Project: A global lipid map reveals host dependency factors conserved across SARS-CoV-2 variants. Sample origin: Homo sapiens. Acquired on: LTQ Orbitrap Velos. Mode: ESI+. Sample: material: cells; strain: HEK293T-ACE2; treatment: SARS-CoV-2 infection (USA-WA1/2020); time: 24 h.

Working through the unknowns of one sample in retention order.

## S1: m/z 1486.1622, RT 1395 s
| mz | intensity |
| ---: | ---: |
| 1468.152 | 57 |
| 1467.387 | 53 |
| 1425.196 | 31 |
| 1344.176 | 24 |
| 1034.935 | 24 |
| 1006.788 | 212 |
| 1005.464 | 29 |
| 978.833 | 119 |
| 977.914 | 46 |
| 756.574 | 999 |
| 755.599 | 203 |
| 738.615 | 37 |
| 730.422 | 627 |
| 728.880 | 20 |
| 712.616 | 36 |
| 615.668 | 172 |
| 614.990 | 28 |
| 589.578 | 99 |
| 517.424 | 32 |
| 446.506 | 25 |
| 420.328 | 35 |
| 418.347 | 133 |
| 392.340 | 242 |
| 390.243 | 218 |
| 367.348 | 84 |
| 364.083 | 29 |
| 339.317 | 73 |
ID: Tentative composition C82H164N2NaO14P2+. Another ion of the same compound would help confirm this. Much of the strong signal is not assigned to this ion.

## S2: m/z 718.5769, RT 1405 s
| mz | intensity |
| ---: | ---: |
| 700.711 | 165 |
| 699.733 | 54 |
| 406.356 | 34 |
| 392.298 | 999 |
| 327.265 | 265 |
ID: Tentative composition C40H81NO7P+. A better scan would help confirm this.

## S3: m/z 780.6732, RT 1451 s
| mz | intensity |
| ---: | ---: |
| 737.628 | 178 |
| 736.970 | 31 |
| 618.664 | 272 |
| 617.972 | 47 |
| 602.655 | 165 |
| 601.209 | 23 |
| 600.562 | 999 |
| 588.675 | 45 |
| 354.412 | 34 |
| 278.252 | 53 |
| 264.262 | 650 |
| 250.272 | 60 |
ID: Composition C47H90NO7+; not identified further. A better scan would help confirm this.

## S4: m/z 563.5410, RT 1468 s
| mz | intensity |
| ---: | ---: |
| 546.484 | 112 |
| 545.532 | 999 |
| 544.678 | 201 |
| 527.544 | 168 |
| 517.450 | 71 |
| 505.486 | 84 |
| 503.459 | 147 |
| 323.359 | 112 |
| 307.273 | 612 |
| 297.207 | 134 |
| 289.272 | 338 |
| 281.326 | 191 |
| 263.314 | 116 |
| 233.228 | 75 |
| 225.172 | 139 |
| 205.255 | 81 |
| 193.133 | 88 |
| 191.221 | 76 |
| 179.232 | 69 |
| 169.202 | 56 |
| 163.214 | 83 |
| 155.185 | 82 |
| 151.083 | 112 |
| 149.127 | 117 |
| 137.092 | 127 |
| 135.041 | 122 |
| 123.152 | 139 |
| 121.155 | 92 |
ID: Tentative composition C37H71O3+. Much of the strong signal is not assigned to this ion.

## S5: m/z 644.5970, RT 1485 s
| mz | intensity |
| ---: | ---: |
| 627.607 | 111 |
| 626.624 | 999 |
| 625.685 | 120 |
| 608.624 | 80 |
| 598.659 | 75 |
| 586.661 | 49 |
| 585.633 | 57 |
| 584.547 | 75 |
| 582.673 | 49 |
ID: Reads as inorganic or metal-containing ion. Confidence 0.65.

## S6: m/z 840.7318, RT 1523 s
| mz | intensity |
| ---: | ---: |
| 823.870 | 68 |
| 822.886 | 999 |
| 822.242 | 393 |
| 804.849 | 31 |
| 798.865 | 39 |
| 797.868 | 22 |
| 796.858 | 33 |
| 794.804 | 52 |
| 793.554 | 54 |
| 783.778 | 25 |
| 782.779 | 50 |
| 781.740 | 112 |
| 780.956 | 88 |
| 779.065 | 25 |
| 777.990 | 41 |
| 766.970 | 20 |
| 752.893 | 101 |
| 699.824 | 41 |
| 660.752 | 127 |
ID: Tentative composition C50H98NO8+.

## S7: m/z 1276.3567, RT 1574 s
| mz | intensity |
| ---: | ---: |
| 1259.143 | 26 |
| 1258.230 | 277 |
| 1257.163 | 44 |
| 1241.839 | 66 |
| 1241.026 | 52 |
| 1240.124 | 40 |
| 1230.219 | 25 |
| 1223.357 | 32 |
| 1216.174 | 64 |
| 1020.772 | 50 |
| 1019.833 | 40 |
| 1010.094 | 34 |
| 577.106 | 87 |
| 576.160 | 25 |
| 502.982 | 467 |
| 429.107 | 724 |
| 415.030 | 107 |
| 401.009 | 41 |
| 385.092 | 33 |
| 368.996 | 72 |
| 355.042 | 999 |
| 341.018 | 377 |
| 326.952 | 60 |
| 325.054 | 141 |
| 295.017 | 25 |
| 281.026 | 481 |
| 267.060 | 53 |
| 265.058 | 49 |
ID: Reads as siloxane background ion. A better scan would help confirm this. Confidence 0.93.

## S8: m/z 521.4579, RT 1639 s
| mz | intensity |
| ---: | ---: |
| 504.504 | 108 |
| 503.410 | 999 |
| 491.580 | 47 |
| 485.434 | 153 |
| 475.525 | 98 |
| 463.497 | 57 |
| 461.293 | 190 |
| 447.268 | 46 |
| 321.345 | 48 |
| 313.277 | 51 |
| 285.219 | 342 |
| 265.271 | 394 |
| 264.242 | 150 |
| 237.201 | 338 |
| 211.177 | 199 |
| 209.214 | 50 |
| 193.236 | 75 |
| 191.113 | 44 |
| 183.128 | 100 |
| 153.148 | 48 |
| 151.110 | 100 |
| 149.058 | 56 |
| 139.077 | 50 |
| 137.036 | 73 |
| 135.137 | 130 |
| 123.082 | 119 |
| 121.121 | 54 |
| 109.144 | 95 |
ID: Composition C33H61O4+; not identified further. A better scan would help confirm this. Much of the strong signal is not assigned to this ion.

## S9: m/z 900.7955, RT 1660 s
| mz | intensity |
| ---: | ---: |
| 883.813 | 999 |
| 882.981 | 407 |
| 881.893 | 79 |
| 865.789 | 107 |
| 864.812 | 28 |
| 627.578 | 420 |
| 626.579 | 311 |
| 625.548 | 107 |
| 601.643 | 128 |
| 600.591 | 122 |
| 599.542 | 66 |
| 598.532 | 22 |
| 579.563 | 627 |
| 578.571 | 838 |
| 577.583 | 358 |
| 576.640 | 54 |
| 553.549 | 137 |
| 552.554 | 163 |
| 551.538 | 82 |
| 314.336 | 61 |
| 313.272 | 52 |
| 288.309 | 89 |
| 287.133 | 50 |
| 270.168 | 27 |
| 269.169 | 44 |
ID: Composition C57H104NO6+; not identified further. What was isolated is the M+2 isotope of that ion.

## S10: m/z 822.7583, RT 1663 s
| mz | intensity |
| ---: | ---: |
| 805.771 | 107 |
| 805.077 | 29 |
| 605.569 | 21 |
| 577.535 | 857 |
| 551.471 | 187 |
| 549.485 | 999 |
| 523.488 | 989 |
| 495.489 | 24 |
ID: Composition C51H100NO6+; not identified further.

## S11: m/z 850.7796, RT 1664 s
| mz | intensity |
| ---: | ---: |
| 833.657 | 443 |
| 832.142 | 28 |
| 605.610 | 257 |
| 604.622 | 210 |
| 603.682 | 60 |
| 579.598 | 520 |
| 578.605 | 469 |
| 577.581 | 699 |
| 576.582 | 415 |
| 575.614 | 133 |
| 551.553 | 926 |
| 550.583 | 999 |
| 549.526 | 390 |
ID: Tentative composition C53H102NO6+. What was isolated is the M+2 isotope of that ion.

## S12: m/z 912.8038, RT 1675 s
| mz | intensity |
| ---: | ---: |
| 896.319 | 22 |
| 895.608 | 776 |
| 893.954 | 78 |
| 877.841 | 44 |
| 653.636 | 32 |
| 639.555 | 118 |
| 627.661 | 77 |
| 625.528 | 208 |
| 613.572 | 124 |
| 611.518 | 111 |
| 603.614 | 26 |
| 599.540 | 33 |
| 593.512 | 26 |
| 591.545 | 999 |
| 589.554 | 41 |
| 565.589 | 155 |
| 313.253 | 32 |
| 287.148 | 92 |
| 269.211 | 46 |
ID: Tentative composition C58H106NO6+.

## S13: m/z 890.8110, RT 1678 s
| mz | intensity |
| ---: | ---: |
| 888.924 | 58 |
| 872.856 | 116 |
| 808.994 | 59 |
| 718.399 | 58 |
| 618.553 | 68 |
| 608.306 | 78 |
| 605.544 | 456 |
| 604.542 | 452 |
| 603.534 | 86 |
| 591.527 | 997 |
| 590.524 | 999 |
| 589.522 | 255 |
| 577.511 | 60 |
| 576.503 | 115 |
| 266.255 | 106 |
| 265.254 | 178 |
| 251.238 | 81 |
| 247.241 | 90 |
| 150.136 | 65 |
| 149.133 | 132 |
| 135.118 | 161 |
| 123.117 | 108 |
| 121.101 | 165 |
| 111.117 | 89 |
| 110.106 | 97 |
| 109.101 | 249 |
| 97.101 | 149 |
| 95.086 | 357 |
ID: Tentative composition C56H106NO6+. What was isolated is the M+2 isotope of that ion. Confidence 0.57.

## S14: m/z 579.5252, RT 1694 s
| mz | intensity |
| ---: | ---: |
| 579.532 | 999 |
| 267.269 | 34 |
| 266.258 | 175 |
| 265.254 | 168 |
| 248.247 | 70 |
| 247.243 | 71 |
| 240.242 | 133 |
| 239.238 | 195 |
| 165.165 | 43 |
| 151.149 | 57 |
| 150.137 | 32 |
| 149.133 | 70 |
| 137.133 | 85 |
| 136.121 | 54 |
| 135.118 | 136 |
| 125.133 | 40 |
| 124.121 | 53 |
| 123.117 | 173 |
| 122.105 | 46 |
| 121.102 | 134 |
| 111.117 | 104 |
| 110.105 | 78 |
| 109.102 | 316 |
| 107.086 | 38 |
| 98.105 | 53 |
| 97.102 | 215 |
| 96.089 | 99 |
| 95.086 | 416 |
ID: By mass alone: 165.165 C12H21+, 151.149 C11H19+, 149.133 C11H17+, 137.133 C10H17+, 135.118 C10H15+, 125.133 C9H17+, 123.117 C9H15+, 121.102 C9H13+, 111.117 C8H15+, 109.102 C8H13+, 107.086 C8H11+, 97.102 C7H13+, 95.086 C7H11+. Formula candidates: C39H67N2O+ 0.13.

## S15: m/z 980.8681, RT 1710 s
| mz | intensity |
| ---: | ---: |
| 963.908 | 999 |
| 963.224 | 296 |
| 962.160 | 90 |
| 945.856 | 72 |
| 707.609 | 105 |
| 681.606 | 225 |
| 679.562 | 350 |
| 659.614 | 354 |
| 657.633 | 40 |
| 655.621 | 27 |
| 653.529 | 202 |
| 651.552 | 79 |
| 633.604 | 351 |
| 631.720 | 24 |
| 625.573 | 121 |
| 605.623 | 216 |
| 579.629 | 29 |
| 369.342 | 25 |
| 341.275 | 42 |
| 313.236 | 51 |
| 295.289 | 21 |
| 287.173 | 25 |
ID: Tentative composition C63H114NO6+.

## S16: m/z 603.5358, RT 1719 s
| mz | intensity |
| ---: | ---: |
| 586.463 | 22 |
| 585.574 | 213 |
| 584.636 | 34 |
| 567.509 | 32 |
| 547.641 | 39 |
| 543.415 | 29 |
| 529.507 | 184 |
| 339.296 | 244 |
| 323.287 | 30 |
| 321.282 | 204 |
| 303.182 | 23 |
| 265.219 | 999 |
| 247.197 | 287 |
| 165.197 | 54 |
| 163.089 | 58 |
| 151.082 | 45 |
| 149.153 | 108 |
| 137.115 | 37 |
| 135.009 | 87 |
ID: Tentative composition C39H71O4+.

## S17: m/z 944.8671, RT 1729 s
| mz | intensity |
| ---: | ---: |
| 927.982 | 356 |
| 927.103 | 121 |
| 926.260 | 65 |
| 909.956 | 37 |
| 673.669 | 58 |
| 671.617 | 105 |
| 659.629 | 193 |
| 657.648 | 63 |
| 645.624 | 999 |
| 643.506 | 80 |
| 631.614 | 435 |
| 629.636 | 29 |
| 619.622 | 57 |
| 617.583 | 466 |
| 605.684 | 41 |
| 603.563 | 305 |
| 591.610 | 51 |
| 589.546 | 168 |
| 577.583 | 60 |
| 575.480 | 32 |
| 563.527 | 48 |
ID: Tentative composition C60H114NO6+.

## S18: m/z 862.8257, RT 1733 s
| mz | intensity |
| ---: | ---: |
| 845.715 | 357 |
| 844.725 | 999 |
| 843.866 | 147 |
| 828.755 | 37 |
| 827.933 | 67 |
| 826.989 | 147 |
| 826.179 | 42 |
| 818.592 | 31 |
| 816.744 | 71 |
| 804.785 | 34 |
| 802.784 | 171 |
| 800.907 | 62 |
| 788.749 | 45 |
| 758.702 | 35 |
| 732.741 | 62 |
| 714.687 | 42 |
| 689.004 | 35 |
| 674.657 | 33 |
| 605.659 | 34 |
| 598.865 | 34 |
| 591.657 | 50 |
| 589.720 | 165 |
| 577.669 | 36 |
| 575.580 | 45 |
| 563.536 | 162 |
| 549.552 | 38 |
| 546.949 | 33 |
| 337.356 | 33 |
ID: Tentative composition C55H108NO5+.

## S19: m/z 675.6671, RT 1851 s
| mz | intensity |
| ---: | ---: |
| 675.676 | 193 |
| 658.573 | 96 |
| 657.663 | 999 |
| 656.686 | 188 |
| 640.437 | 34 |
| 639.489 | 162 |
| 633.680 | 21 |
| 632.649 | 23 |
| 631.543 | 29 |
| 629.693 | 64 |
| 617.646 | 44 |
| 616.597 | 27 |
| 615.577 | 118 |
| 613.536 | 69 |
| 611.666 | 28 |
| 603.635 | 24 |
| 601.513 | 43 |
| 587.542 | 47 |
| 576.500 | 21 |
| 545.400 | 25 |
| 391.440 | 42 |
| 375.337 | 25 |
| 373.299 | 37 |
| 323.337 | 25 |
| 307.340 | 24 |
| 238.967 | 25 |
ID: Reads as inorganic or metal-containing ion. Confidence 0.65.
